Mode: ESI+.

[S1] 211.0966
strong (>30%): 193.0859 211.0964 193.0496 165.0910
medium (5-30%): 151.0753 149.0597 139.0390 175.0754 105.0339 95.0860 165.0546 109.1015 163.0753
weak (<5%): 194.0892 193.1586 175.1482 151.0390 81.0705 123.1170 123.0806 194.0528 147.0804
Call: Likely formula C11H14O4 ([M+H]+, ion C11H15O4+). Estimated probability 0.90. Retention 1330 s.
Peak formulas, by exact mass: m/z 211.0964 C11H15O4+ (precursor); m/z 193.0859 C11H13O3+; m/z 175.0754 C11H11O2+; m/z 165.0910 C10H13O2+; m/z 165.0546 C9H9O3+; m/z 163.0753 C10H11O2+; m/z 151.0753 C9H11O2+; m/z 151.0390 C8H7O3+; m/z 149.0597 C9H9O2+; m/z 139.0390 C7H7O3+; m/z 123.1170 C9H15+; m/z 109.1015 C8H13+; m/z 105.0339 C7H5O+; m/z 95.0860 C7H11+; m/z 81.0705 C6H9+

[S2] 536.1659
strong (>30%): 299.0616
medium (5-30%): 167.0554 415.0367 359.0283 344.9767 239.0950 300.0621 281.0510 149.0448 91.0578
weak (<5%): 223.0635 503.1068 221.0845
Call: Likely siloxane background ion. Estimated probability 0.95. Retention 1345 s.

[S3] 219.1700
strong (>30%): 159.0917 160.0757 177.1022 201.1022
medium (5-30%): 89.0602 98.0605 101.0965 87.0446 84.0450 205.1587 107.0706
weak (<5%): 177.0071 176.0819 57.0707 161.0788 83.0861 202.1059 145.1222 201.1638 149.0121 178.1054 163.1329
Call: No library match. No formula scored well. Fragments with one fitting formula: 107.0706 C4H11O3+, 101.0965 C6H13O+, 89.0602 C4H9O2+, 87.0446 C4H7O2+. Possible markers: 89.0602 (polyethylene glycol unit). Retention 1374 s.

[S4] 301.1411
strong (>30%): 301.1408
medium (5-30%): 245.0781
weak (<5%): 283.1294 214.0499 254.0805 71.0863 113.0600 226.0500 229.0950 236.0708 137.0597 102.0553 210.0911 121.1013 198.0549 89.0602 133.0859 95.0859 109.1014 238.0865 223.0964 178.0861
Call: Likely formula C16H22O4 ([M+Na]+, ion C16H22NaO4+). Retention 1374 s.

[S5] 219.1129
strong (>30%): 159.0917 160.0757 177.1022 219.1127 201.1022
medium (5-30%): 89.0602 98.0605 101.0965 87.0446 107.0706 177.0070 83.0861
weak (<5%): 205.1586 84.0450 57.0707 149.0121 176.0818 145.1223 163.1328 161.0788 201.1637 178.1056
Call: [M+H]+ of C12H14N2O2; a weak lead is N-Acetylserotonin, CC(=O)NCCc1c[nH]c2ccc(O)cc12 or something close to it. Estimated probability 0.69. Retention 1376 s.
Peak formulas, by exact mass: m/z 219.1127 C12H15N2O2+ (precursor); m/z 201.1022 C12H13N2O+; m/z 177.1022 C10H13N2O+; m/z 160.0757 C10H10NO+; m/z 159.0917 C10H11N2+; m/z 98.0605 C5H8NO+; m/z 87.0446 C4H7O2+; m/z 84.0450 C4H6NO+; m/z 83.0861 C6H11+
Candidates for C12H14N2O2 [M+H]+, with the chance of each: N-Acetylserotonin, CC(=O)NCCc1c[nH]c2ccc(O)cc12: 0.29; other: 0.71

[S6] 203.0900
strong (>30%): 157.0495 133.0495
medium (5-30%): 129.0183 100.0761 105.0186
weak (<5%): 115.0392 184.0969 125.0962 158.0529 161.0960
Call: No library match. No formula scored well. Losses from the precursor: C2H6O to 157.0495. Fragments with one fitting formula: 105.0186 C3H5O4+, 100.0761 C5H10NO+. Retention 1382 s.

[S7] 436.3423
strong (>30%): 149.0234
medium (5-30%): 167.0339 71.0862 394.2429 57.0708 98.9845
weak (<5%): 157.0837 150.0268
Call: Likely formula C26H42O4 ([M+NH4]+, ion C26H46NO4+). Class: Benzene and substituted derivatives. Estimated probability 0.92. Retention 1383 s.
Peak formulas, by exact mass: m/z 167.0339 C8H7O4+; m/z 149.0234 C8H5O3+; m/z 71.0862 C5H11+; m/z 57.0708 C4H9+
Candidates for C26H42O4 [M+NH4]+, with the chance of each: Dinonyl phthalate, CCCCCCCCCOC(=O)c1ccccc1C(=O)OCCCCCCCCC: 0.11; Octyl decyl phthalate, CCCCCCCCCCOC(=O)c1ccccc1C(=O)OCCCCCCCC: 0.05; 1-O-heptyl 2-O-undecyl benzene-1,2-dicarboxylate, CCCCCCCCCCCOC(=O)c1ccccc1C(=O)OCCCCCCC: 0.04; bis(2-ethylheptyl) benzene-1,2-dicarboxylate, CCCCCC(CC)COC(=O)c1ccccc1C(=O)OCC(CC)CCCCC: 0.03; other: 0.77

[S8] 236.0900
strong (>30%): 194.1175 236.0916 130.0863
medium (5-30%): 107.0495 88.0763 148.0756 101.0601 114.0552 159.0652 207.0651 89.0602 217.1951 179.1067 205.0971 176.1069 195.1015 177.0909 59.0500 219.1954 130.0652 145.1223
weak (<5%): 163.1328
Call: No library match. No formula scored well. Fragments with one fitting formula: 130.0652 C9H8N+, 114.0552 C5H8NO2+, 107.0495 C7H7O+, 101.0601 C5H9O2+, 89.0602 C4H9O2+, 88.0763 C4H10NO+, 59.0500 C3H7O+. Retention 1395 s.

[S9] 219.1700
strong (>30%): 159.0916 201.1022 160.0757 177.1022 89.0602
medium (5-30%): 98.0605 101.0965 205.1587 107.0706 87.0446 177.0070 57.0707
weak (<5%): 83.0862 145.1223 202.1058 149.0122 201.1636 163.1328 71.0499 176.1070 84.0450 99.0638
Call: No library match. No formula scored well. Fragments with one fitting formula: 107.0706 C4H11O3+, 101.0965 C6H13O+, 89.0602 C4H9O2+, 87.0446 C4H7O2+, 57.0707 C4H9+. Possible markers: 89.0602 (polyethylene glycol unit). Retention 1400 s.

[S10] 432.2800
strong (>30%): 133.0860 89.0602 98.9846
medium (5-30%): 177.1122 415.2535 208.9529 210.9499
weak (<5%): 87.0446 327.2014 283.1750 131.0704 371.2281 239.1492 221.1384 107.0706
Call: Likely Nonaethylene glycol, OCCOCCOCCOCCOCCOCCOCCOCCOCCO (C18H38O10, [M+NH4]+). Class: Organooxygen compounds. Estimated probability 0.86. Retention 1406 s.
Peak formulas, by exact mass: m/z 415.2535 C18H39O10+; m/z 177.1122 C8H17O4+ (*CCOCCOCCOCCO); m/z 133.0860 C6H13O3+ (*CCOCCOCCO); m/z 89.0602 C4H9O2+ (*CCOCCO); m/z 87.0446 C4H7O2+
Candidates for C18H38O10 [M+NH4]+, with the chance of each: Nonaethylene glycol, OCCOCCOCCOCCOCCOCCOCCOCCOCCO: 0.86; other: 0.14

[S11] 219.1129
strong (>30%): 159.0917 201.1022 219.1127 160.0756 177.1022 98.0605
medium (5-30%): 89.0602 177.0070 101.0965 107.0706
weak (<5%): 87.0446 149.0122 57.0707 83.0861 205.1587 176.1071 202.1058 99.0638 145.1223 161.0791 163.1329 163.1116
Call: [M+H]+ of C12H14N2O2; a weak lead is N-Acetylserotonin, CC(=O)NCCc1c[nH]c2ccc(O)cc12 or something close to it. Estimated probability 0.69. Retention 1408 s.
Peak formulas, by exact mass: m/z 219.1127 C12H15N2O2+ (precursor); m/z 201.1022 C12H13N2O+; m/z 177.1022 C10H13N2O+; m/z 160.0756 C10H10NO+; m/z 159.0917 C10H11N2+; m/z 98.0605 C5H8NO+; m/z 87.0446 C4H7O2+; m/z 83.0861 C6H11+; m/z 57.0707 C4H9+
Candidates for C12H14N2O2 [M+H]+, with the chance of each: N-Acetylserotonin, CC(=O)NCCc1c[nH]c2ccc(O)cc12: 0.29; other: 0.71

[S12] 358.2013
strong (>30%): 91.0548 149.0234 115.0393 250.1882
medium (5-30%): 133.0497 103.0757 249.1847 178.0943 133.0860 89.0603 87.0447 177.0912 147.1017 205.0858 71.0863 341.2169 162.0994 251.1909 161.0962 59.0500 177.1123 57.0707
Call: Likely formula C21H24O4 ([M+NH4]+, ion C21H28NO4+). Estimated probability 0.85. Retention 1419 s.
Peak formulas, by exact mass: m/z 249.1847 C16H25O2+; m/z 205.0858 C12H13O3+; m/z 177.0912 C11H13O2+; m/z 161.0962 C11H13O+; m/z 149.0234 C8H5O3+; m/z 147.1017 C7H15O3+; m/z 133.0497 C5H9O4+; m/z 115.0393 C5H7O3+; m/z 103.0757 C5H11O2+; m/z 91.0548 C7H7+; m/z 87.0447 C4H7O2+; m/z 71.0863 C5H11+; m/z 59.0500 C3H7O+; m/z 57.0707 C4H9+

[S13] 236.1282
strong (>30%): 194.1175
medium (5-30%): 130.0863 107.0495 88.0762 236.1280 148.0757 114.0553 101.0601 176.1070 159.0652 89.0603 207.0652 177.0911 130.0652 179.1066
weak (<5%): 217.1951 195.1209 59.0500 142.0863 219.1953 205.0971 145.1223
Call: Likely formula C13H17NO3 ([M+H]+, ion C13H18NO3+). Estimated probability 0.86. Retention 1421 s.
Peak formulas, by exact mass: m/z 236.1280 C13H18NO3+ (precursor); m/z 194.1175 C11H16NO2+; m/z 179.1066 C11H15O2+; m/z 177.0911 C11H13O2+; m/z 176.1070 C11H14NO+; m/z 148.0757 C9H10NO+; m/z 130.0863 C6H12NO2+; m/z 130.0652 C9H8N+; m/z 114.0553 C5H8NO2+; m/z 107.0495 C7H7O+; m/z 101.0601 C5H9O2+; m/z 88.0762 C4H10NO+; m/z 59.0500 C3H7O+

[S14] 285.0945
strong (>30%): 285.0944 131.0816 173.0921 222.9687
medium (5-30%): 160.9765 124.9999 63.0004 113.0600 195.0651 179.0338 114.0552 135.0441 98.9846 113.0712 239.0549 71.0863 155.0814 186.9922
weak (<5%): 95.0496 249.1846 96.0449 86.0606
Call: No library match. No formula scored well. Fragments with one fitting formula: 173.0921 C7H13N2O3+, 131.0816 C5H11N2O2+, 114.0552 C5H8NO2+, 113.0712 C5H9N2O+, 113.0600 C6H9O2+, 96.0449 C5H6NO+, 95.0496 C6H7O+, 86.0606 C4H8NO+, 71.0863 C5H11+. Retention 1421 s.

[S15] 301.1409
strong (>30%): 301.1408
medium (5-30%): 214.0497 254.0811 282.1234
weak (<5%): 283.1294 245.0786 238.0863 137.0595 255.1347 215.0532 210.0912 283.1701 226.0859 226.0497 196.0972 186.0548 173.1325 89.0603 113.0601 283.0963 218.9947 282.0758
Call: Ion formula probably C16H22NaO4+. The call may need more than this one scan. Retention 1422 s.

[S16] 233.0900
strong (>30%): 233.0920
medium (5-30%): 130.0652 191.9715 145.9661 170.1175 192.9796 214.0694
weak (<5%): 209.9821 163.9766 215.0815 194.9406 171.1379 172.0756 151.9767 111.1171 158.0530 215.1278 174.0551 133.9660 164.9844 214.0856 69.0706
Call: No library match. No formula scored well. Fragments with one fitting formula: 69.0706 C5H9+. Retention 1429 s.

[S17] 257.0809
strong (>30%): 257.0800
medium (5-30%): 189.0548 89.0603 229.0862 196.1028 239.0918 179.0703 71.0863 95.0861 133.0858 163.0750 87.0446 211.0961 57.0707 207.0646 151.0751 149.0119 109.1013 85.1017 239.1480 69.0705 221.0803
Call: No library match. No formula scored well. Losses from the precursor: CO to 229.0862. Fragments with one fitting formula: 95.0861 C7H11+, 89.0603 C4H9O2+, 87.0446 C4H7O2+, 85.1017 C6H13+, 71.0863 C5H11+, 69.0705 C5H9+, 57.0707 C4H9+. Possible markers: 89.0603 (polyethylene glycol unit). Retention 1436 s.

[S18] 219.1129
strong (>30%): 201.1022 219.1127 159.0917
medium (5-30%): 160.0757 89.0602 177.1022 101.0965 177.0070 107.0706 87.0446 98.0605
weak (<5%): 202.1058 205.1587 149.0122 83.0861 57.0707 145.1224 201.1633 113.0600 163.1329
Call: [M+H]+ of C12H14N2O2; a weak lead is N-Acetylserotonin, CC(=O)NCCc1c[nH]c2ccc(O)cc12 or something close to it. Estimated probability 0.69. Retention 1441 s.
Peak formulas, by exact mass: m/z 219.1127 C12H15N2O2+ (precursor); m/z 201.1022 C12H13N2O+; m/z 177.1022 C10H13N2O+; m/z 160.0757 C10H10NO+; m/z 159.0917 C10H11N2+; m/z 98.0605 C5H8NO+; m/z 87.0446 C4H7O2+
Candidates for C12H14N2O2 [M+H]+, with the chance of each: N-Acetylserotonin, CC(=O)NCCc1c[nH]c2ccc(O)cc12: 0.29; other: 0.71

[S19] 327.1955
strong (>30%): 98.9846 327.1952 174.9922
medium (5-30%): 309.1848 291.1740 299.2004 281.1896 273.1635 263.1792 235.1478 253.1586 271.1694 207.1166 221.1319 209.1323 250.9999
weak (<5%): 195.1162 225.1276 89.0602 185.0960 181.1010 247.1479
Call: Ion formula probably C21H27O3+. Retention 1452 s.

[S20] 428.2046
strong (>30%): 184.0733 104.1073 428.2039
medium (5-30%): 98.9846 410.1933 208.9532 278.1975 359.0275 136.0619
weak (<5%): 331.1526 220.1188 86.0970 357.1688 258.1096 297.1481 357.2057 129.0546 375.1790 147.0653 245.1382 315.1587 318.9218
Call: Probably LPC 9:1;O2, C17H34NO9P, as [M+H]+. Estimated probability 0.79. Retention 1455 s.
Peak formulas, by exact mass: m/z 428.2039 C17H35NO9P+ (precursor); m/z 410.1933 C17H33NO8P+; m/z 331.1526 C12H28O8P+; m/z 278.1975 C13H28NO5+; m/z 220.1188 C9H18NO5+; m/z 184.0733 C5H15NO4P+; m/z 104.1073 C5H14NO+; m/z 98.9846 H4O4P+; m/z 86.0970 C5H12N+

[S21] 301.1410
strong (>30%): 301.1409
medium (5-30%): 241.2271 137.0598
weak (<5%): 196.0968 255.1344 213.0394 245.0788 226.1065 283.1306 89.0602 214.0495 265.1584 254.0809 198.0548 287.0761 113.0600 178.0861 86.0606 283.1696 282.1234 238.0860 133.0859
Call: Reads as calcium adduct ion (CaC10H26N2O4Na+). Estimated probability 0.55. Retention 1456 s.

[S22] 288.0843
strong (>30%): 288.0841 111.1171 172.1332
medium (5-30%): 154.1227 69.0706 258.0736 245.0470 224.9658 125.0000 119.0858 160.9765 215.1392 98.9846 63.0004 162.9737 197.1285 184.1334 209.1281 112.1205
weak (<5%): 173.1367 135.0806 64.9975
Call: Likely formula C13H15NO5 ([M+Na]+, ion C13H15NNaO5+). Retention 1480 s.

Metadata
Sample origin: Aspergillus nidulans
MS platform: Q Exactive
Preparation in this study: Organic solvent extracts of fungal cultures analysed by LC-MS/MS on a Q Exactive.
Strain: FGSC A4
Extract: organic solvent extract
Genotype: wild type
Data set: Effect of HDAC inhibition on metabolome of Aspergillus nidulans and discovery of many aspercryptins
